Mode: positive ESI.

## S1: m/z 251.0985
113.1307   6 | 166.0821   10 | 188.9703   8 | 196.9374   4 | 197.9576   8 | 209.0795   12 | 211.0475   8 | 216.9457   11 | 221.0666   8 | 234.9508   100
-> Ion formula C10H16N2NaO4+; adduct and structure open. This ion alone may not settle the call. Much of the strong signal is not assigned to this ion. Elutes at 1.2 min.

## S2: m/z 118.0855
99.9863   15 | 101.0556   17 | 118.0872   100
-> Best ion formula, uncertain: C5H12NO2+. A better scan would help confirm this. Elutes at 1.7 min.

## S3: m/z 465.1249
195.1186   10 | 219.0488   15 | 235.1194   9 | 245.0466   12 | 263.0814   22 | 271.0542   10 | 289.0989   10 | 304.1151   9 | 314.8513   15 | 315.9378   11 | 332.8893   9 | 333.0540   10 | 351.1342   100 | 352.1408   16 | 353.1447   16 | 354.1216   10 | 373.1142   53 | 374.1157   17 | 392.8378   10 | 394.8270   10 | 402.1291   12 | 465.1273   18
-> Ranked ion formulas (unconfirmed): C19H21N4O10+, score 0.14. Elutes at 2.0 min.

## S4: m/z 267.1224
129.0683   6 "C10H9+" | 131.0881   6 | 157.0635   8 "C11H9O+" | 159.0797   10 "C11H11O+" | 161.1023   5 | 172.0551   5 | 174.0727   8 | 178.0606   5 | 189.0530   5 "C11H9O3+ loss of C3H10O2" | 192.0767   6 | 194.9122   6 | 206.0881   10 | 219.1118   5 | 231.0714   5 | 231.0996   6 "C14H15O3+ loss of 2 H2O" | 249.1102   100 "C14H17O4+ loss of H2O" | 250.1168   32 | 251.1164   7
-> C14H19O5+; most likely C14H18O5 as [M+H]+. No structure assigned. A better scan would help confirm this. Elutes at 2.8 min.

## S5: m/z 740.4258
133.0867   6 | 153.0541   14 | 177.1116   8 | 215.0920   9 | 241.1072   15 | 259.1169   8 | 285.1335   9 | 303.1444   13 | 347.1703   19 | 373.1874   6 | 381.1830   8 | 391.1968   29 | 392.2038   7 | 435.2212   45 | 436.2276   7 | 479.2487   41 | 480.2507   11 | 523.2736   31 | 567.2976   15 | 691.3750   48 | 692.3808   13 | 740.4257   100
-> Ranked ion formulas (unconfirmed): C38H62NO13+, score 0.26. Elutes at 2.9 min.

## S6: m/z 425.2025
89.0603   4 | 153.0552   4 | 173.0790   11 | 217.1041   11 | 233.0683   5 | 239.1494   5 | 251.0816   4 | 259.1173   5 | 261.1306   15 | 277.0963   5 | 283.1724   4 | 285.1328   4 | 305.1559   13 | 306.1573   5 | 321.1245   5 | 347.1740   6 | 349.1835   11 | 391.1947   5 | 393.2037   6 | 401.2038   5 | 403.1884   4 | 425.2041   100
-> By mass alone: 89.0603 C4H9O2+. Commonly read as 89.0603 (polyethylene glycol unit), though other structures fit. Elutes at 3.0 min.

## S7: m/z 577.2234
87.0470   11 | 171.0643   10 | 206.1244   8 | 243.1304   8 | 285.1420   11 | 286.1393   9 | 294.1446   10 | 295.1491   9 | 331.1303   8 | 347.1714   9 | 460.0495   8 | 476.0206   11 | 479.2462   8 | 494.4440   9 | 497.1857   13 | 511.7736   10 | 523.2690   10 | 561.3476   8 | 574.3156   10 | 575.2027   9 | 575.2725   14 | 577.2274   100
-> Best ion formula, uncertain: C27H38NaO12+. This ion alone may not settle the call. Elutes at 3.1 min.

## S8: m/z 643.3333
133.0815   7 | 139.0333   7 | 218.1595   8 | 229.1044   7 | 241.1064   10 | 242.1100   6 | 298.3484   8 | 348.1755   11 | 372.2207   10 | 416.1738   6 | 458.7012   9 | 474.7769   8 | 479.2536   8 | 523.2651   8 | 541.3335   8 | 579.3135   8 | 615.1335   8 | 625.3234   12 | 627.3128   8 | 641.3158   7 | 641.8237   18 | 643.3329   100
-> Neutral losses: H2O to 625.3234, CH2O2 + H2O to 579.3135. Elutes at 3.1 min.

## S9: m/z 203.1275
85.0626   5 | 95.0893   3 | 111.0777   3 | 111.1158   5 "C8H15+ loss of C2H4O4" | 121.1009   32 "C9H13+ loss of CH6O4" | 139.1122   30 "C9H15O+ loss of CH2O2 + H2O" | 157.1207   6 "C9H17O2+ loss of CH2O2" | 158.1311   3 | 167.1021   5 | 175.9378   6 | 184.9697   5 | 185.1108   4 | 187.0110   5 | 203.1273   100 "precursor"
-> C10H19O4+; most likely C10H18O4 as [M+H]+. No structure assigned. Elutes at 3.5 min.
Chance of each structure for C10H18O4 [M+H]+: 13% Sebacic acid, O=C(O)CCCCCCCCC(=O)O; 87% none of these

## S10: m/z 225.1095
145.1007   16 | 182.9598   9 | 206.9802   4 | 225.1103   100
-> C10H18NaO4+; most likely C10H18O4 as [M+Na]+. No structure assigned. This ion alone may not settle the call. Elutes at 3.5 min.

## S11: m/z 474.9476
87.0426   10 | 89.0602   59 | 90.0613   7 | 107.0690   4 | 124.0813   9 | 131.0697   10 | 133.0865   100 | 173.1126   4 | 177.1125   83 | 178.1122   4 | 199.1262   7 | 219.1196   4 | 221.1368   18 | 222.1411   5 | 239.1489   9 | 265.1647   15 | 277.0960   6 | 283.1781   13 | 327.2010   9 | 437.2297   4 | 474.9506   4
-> By mass alone: 89.0602 C4H9O2+, 87.0426 C4H7O2+. Commonly read as 89.0602 (polyethylene glycol unit), though other structures fit. Elutes at 3.8 min.

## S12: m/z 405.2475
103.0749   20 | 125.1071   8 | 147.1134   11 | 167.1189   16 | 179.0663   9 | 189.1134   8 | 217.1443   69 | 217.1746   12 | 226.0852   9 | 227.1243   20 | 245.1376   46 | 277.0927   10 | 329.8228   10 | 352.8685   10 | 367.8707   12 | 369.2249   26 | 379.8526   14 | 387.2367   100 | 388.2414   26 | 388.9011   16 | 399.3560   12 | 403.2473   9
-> Neutral losses: H2O to 387.2367, 2 H2O to 369.2249. Elutes at 4.1 min.

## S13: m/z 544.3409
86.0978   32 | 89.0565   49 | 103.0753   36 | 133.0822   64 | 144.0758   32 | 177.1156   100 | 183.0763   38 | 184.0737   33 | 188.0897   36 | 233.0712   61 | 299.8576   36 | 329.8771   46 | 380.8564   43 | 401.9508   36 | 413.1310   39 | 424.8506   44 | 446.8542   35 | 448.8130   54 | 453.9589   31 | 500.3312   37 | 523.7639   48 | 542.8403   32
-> Best ion formula, uncertain: C28H51NO7P+. Much of the strong signal is not assigned to this ion. Elutes at 4.2 min.

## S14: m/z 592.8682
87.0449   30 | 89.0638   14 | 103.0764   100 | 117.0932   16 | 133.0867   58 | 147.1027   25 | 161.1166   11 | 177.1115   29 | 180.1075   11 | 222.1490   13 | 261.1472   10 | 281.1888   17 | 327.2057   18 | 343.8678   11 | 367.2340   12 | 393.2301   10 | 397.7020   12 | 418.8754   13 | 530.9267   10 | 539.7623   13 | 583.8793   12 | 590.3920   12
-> By mass alone: 87.0449 C4H7O2+. Elutes at 4.4 min.

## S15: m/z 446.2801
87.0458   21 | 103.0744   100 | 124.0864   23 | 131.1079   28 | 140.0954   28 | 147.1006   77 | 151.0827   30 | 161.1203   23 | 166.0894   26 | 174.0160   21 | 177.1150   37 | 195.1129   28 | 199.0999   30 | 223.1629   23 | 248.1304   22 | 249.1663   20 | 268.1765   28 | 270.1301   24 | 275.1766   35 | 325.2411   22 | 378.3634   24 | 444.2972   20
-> By mass alone: 87.0458 C4H7O2+. Elutes at 4.5 min.

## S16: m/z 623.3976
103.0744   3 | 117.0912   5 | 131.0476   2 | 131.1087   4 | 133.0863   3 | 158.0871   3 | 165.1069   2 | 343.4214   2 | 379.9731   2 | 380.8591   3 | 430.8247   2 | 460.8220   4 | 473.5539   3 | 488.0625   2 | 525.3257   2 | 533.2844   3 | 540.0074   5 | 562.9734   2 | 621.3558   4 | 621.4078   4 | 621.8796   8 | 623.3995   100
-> By mass alone: 131.1087 C7H15O2+. Elutes at 4.6 min.

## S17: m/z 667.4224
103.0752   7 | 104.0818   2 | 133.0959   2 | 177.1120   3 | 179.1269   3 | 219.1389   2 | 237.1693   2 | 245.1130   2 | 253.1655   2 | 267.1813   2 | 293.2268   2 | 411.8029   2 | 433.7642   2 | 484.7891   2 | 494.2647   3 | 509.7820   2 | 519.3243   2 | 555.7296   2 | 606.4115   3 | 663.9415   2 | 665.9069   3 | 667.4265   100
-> By mass alone: 133.0959 C5H13N2O2+, 104.0818 C3H10N3O+. Elutes at 4.6 min.

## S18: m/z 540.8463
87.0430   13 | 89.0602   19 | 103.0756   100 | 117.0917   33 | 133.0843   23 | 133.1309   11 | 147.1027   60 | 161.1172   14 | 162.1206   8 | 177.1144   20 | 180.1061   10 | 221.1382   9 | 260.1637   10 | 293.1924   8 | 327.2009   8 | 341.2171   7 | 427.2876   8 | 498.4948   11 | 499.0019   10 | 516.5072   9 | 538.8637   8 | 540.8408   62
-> By mass alone: 89.0602 C4H9O2+, 87.0430 C4H7O2+. Commonly read as 89.0602 (polyethylene glycol unit), though other structures fit. Elutes at 4.7 min.

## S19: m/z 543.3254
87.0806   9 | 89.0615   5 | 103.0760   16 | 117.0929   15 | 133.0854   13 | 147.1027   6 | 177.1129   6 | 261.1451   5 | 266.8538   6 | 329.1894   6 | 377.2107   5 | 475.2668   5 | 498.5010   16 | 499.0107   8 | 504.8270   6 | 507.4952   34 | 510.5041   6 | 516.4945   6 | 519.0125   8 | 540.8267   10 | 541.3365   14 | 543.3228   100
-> Neutral losses: C5H8 to 475.2668. By mass alone: 117.0929 C6H13O2+, 89.0615 C4H9O2+. Commonly read as 89.0615 (polyethylene glycol unit), though other structures fit. Elutes at 4.7 min.

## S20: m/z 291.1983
98.1025   4 | 107.0834   7 | 111.1144   4 | 133.1056   8 "C7H17S+" | 161.9814   4 | 192.9483   5 | 203.9156   8 | 245.1068   5 | 249.9411   7 | 252.9173   7 | 258.0174   6 | 269.9211   6 | 272.9508   6 | 273.1886   100 "C15H29O2S+ loss of H2O" | 273.7345   4 | 274.1949   11 | 281.9255   4
-> C15H31O3S+; most likely C15H30O3S as [M+H]+. No structure assigned. A better scan would help confirm this. Elutes at 4.8 min.

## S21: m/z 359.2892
226.2162   100 "C14H28NO+" | 227.2199   20 | 272.9191   4 | 357.2177   5 | 359.2884   54 "precursor"
-> Ion formula C19H39N2O4+; adduct and structure open. A better scan would help confirm this. Elutes at 4.8 min.
Chance of each structure for C19H38N2O4 [M+H]+: 7% CCCCCCCCCCCC(=O)NCCN(CCO)CCC(=O)O; 3% CCCCCCCCCCCC(=O)NCCN(CCO)C(C)C(=O)O; 90% none of these

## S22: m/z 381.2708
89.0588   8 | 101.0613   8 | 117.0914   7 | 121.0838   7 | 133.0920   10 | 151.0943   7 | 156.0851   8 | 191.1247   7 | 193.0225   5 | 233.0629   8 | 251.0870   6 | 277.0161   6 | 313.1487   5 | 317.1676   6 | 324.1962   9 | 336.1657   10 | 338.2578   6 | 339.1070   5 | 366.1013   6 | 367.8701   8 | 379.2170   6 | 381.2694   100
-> Best ion formula, uncertain: C19H38N2NaO4+. This ion alone may not settle the call. Elutes at 4.8 min.

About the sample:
Species: Homo sapiens
Mass spectrometer: maXis
This injection: clinical group: healthy; method: C18 reverse phase, ESI positive, maXis; extract: ethanol-water 1:1; material: facial skin swab
Study: Shiseido skin samples
Accession: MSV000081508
